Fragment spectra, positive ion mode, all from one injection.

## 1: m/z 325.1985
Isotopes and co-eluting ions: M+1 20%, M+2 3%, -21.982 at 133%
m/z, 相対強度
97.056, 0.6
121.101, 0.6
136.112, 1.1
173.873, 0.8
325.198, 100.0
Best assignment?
The ion is C16H30NaO5+. This ion alone may not settle the call. It comes off at 13.8 min. Energy setting: 30.

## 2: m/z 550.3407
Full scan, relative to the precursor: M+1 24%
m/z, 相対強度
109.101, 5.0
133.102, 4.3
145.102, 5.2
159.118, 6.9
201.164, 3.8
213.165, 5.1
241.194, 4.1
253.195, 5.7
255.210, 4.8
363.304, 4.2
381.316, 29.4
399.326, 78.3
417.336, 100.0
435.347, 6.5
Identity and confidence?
C27H52NO8S+; most likely C27H48O8S as [M+NH4]+. No structure assigned. It comes off at 13.8 min. Energy setting: 30.

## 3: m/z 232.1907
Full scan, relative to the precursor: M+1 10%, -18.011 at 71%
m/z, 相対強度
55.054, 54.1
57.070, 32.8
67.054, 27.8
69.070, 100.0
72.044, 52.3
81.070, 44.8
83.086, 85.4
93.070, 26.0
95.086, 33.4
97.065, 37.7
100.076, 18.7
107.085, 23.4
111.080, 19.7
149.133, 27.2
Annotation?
C12H26NO3+; most likely C12H25NO3 as [M+H]+. No structure assigned. (p = 0.79). It comes off at 13.8 min. Energy setting: 30.
Peak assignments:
  m/z 55.054 C4H7+
  m/z 57.070 C4H9+
  m/z 67.054 C5H7+
  m/z 69.070 C5H9+
  m/z 72.044 C3H6NO+
  m/z 81.070 C6H9+
  m/z 83.086 C6H11+
  m/z 93.070 C7H9+
  m/z 95.086 C7H11+
  m/z 97.065 C6H9O+
  m/z 100.076 C5H10NO+
  m/z 107.085 C8H11+
  m/z 111.080 C7H11O+
  m/z 149.133 C11H17+ loss of CH9NO3

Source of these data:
MS platform: Thermo Q Exactive Orbitrap
Study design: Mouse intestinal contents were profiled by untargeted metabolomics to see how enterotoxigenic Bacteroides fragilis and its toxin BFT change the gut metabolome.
Run type: pooled QC
Sample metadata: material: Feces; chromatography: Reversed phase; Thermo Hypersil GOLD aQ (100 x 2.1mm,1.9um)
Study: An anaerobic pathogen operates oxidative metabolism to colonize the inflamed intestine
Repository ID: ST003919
